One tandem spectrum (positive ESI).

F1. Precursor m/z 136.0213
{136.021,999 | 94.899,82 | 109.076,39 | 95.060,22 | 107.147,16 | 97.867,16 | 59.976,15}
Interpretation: No confident match or formula. Elutes at 8.7 min.

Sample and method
Species: Mus musculus
Mass spectrometer: Q Exactive
Setting: normal light:dark cycle
Treatment: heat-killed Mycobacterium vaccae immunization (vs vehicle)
Social defeat: SHC
Material: feces
Strain: C57BL/6N
Latitude and longitude as deposited: 40.10 N, 107.25 W
Method: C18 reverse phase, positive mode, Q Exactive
Time: day -1
Data set: ONR Primary - Stool
Accession: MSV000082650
